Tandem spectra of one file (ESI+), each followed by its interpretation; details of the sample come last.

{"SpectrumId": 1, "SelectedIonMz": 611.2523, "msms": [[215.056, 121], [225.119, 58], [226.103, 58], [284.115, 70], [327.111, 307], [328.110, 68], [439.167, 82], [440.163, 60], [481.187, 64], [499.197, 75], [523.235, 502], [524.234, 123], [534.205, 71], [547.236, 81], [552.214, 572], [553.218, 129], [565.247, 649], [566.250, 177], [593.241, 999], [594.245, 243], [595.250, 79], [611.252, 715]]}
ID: Tentative composition C34H35N4O7+. Observed at 134 s.

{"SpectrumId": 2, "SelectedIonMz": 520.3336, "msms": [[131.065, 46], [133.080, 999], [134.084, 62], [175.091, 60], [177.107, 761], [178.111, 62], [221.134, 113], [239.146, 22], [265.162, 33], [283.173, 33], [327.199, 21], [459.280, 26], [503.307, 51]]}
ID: The ion is C22H50NO12+. A better scan would help confirm this. Some main peaks are unassigned, so the spectrum may be mixed. Observed at 274 s.

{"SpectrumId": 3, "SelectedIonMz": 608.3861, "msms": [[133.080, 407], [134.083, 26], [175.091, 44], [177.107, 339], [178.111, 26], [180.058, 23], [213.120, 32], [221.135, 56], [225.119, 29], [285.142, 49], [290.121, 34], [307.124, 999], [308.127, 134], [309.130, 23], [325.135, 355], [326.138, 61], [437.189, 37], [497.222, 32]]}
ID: The ion is C26H58NO14+. A better scan would help confirm this. Observed at 292 s.

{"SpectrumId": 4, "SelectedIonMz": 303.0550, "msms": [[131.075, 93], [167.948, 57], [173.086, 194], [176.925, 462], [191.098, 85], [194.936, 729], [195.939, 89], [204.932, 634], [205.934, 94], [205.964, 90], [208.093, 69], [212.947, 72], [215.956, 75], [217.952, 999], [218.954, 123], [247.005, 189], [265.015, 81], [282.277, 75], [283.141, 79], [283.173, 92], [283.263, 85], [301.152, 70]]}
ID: Likely inorganic or metal-containing ion. Observed at 394 s.

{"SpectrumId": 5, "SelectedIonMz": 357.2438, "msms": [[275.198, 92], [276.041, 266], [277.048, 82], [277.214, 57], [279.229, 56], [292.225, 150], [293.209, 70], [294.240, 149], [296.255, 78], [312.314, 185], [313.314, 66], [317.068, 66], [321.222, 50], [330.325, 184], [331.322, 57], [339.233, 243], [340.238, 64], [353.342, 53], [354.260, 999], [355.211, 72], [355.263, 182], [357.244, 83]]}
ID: Tentative composition C23H33O3+. The call may need more than this one scan. Some main peaks are unassigned, so the spectrum may be mixed. Observed at 434 s.

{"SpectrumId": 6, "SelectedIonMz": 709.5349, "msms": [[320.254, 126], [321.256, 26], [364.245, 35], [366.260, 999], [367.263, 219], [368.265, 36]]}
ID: Tentative composition C38H74N2NaO8+. Observed at 529 s.

{"SpectrumId": 7, "SelectedIonMz": 685.4359, "msms": [[133.080, 12], [177.107, 11], [194.111, 10], [263.234, 10, "C16H32NaO+"], [280.261, 16], [283.260, 12], [318.238, 22], [439.203, 10, "C26H32O4P+"], [440.208, 16], [495.267, 53, "C30H40O4P+"], [496.269, 132], [497.273, 43], [551.329, 55, "C34H48O4P+"], [552.333, 242, "C32H50NaO4P+•"], [553.335, 96], [554.341, 13], [607.392, 18, "C38H56O4P+ (C4H7Na lost)"], [608.396, 168, "C36H58NaO4P+•"], [609.399, 80], [664.459, 44], [665.462, 29], [685.437, 999, "C42H63NaO4P+ precursor"]]}
ID: Ion C42H63NaO4P+, likely [M+Na]+ of C42H63O4P; structure open. Observed at 710 s.
Possible structures for C42H63O4P [M+Na]+ (probability): Tris(2,4-di-tert-butylphenyl)phosphate, CC(C)(C)c1ccc(OP(=O)(Oc2ccc(C(C)(C)C)cc2C(C)(C)C)Oc2ccc(C(C)(C)C)cc2C(C)(C)C)c(C(C)(C)C)c1 (30%); not listed (70%)

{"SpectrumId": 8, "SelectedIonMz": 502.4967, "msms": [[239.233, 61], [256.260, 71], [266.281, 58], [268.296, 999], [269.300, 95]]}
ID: Tentative composition C32H65NNaO+. Another ion of the same compound would help confirm this. Some main peaks are unassigned, so the spectrum may be mixed. Observed at 755 s.

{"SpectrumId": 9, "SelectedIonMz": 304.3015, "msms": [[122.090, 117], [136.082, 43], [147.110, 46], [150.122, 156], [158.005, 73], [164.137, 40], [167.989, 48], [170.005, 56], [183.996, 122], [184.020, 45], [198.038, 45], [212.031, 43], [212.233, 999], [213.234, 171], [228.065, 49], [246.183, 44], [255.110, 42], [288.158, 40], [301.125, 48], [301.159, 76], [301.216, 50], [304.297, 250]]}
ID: Tentative composition C21H38N+. A better scan would help confirm this. Some main peaks are unassigned, so the spectrum may be mixed. Observed at 826 s.

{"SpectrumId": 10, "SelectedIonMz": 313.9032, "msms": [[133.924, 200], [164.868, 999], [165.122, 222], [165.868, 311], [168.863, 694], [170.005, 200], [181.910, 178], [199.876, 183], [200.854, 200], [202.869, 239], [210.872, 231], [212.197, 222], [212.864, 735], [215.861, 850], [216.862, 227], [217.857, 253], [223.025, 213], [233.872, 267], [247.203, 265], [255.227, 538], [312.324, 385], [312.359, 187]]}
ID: Likely inorganic or metal-containing ion. Observed at 855 s.

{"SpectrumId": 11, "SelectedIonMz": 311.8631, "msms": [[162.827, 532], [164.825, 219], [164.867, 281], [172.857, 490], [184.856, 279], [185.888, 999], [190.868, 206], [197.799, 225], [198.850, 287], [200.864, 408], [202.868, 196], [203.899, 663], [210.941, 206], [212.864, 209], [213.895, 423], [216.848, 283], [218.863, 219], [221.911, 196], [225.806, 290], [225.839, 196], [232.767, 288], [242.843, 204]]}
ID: Likely inorganic or metal-containing ion. Observed at 870 s.

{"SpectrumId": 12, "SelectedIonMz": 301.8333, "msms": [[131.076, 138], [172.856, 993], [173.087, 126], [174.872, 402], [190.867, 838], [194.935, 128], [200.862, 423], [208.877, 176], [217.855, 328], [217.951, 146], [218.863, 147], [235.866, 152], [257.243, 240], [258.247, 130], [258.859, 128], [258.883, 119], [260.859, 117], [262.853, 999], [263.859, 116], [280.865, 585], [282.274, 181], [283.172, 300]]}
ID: Likely inorganic or metal-containing ion. Observed at 874 s.

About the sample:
Source: Aspergillus nidulans
MS platform: impact II
Strain: FGSC A4
Medium: EG:JM
Method: Bruker impact II
Project: Aspergillus nidulans FGSC A4 in different media
